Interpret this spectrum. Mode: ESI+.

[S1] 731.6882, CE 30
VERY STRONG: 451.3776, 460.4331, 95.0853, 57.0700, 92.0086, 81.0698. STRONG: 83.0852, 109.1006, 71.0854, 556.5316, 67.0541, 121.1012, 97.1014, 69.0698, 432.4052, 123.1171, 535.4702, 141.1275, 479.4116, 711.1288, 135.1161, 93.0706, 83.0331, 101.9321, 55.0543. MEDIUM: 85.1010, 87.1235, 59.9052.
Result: Small ions: 141.1275 C9H17O+, 135.1161 C10H15+, 121.1012 C9H13+, 109.1006 C8H13+, 97.1014 C7H13+, 95.0853 C7H11+, 85.1010 C6H13+, 83.0852 C6H11+, 81.0698 C6H9+, 71.0854 C5H11+, 69.0698 C5H9+, 67.0541 C5H7+, 57.0700 C4H9+, 55.0543 C4H7+. RT = 1388 s

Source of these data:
Organism or sample type: Mus musculus
MS platform: Thermo Q Exactive Orbitrap
Sample: material: differentiated adipocytes (cultured cells); genotype: Bckdha knockout; strain: 3T3-L1; treatment: iso-FA 16:0[D7] tracer; cobalamin: 500 nM; time: 96 h; dose: 100 uM
Dataset: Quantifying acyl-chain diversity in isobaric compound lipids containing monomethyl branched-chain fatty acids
